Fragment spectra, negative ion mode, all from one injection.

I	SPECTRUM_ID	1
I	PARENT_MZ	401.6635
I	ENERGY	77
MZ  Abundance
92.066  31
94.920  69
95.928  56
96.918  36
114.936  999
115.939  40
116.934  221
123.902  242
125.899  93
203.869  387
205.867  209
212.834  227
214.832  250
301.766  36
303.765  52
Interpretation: Reads as inorganic or metal-containing ion. Retention time: 1790 s.

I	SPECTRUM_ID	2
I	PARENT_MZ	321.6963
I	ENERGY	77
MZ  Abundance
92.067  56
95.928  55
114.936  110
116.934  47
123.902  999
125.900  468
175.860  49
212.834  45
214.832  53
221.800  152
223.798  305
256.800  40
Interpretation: Reads as inorganic or metal-containing ion. Retention time: 1790 s.

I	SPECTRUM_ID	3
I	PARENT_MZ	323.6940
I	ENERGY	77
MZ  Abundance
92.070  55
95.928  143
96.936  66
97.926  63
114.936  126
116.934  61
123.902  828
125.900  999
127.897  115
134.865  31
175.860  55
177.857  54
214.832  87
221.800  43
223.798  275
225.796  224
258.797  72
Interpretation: Reads as inorganic or metal-containing ion. Retention time: 1791 s.

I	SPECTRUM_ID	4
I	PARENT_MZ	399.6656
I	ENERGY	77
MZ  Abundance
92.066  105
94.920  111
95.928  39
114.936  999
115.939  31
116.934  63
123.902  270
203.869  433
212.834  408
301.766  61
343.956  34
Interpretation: Reads as inorganic or metal-containing ion. Retention time: 1791 s.

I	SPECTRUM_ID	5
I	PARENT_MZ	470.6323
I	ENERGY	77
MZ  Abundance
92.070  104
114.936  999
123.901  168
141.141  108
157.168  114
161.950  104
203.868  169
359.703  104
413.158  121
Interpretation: Reads as inorganic or metal-containing ion. Retention time: 1791 s.

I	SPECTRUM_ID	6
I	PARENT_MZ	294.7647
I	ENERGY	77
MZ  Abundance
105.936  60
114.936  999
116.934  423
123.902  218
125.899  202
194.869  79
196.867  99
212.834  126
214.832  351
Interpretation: Reads as inorganic or metal-containing ion. Retention time: 1794 s.

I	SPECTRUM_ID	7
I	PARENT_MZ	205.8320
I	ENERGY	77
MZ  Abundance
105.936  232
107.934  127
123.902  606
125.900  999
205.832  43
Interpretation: Reads as inorganic or metal-containing ion. Retention time: 1794 s.

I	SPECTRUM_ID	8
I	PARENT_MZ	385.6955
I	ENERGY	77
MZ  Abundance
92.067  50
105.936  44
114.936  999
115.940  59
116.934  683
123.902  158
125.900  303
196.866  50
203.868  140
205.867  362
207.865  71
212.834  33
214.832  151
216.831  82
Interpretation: Reads as inorganic or metal-containing ion. Retention time: 1794 s.

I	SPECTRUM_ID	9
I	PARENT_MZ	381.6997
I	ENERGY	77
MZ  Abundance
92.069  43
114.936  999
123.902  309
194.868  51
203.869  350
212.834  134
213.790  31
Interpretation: Reads as inorganic or metal-containing ion. Retention time: 1795 s.

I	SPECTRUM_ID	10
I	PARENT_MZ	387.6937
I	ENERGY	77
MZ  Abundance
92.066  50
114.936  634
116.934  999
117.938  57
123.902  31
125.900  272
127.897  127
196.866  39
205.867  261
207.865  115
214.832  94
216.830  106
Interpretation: Reads as inorganic or metal-containing ion. Retention time: 1795 s.

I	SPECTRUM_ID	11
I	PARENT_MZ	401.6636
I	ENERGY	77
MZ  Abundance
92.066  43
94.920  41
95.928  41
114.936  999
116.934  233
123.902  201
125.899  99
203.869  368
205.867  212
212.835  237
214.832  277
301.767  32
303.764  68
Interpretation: Reads as inorganic or metal-containing ion. Retention time: 1795 s.

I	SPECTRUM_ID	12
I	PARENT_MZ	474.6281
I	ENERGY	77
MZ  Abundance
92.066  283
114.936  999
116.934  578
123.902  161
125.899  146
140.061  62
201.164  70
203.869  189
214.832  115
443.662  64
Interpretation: Reads as inorganic or metal-containing ion. Retention time: 1795 s.

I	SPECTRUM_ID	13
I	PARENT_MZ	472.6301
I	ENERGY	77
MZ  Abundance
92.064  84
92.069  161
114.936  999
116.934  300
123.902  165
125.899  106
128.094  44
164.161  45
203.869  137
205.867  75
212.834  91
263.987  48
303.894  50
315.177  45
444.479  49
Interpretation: Reads as inorganic or metal-containing ion. Retention time: 1795 s.

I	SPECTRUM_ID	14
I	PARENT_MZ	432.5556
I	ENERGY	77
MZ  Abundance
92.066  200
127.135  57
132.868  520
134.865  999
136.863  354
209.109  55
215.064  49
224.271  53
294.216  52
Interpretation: Reads as inorganic or metal-containing ion. Retention time: 1795 s.

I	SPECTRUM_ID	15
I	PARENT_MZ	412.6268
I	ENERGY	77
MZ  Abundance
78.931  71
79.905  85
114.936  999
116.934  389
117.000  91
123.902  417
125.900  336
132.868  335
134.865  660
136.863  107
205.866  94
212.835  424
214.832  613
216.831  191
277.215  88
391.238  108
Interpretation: Reads as inorganic or metal-containing ion. Retention time: 1796 s.

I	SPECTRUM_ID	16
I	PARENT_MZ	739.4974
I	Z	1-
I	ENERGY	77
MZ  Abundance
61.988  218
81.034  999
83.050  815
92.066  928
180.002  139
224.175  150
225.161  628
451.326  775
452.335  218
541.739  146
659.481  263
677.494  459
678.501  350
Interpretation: Unknown. Retention time: 1796 s.

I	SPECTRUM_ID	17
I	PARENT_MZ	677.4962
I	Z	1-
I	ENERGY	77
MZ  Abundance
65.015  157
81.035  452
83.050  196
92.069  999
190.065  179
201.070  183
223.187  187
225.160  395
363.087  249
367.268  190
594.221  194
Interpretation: Unassigned. Retention time: 1796 s.

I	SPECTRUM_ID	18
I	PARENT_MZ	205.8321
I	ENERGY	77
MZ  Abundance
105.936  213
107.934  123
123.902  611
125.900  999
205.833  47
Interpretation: Reads as inorganic or metal-containing ion. Retention time: 1797 s.

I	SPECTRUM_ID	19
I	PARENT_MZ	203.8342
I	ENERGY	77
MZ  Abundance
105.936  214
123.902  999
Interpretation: Reads as inorganic or metal-containing ion. Retention time: 1797 s.

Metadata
Instrument: Thermo Q Exactive Orbitrap
Preparation in this study: Cells quenched with liquid nitrogen, extracted with ice-cold methanol by freeze/thaw cycles, dried and resuspended. ZIC-pHILIC HILIC on Dionex 3000 with Q Exactive Orbitrap, positive/negative polarity switching, full scan.
Sample metadata: run type: pooled QC; method: MS/MS negative mode; material: Cultured cells; chromatography: HILIC; SeQuant ZIC-pHILIC (150 x 4.2 mm, 5 um)
Dataset: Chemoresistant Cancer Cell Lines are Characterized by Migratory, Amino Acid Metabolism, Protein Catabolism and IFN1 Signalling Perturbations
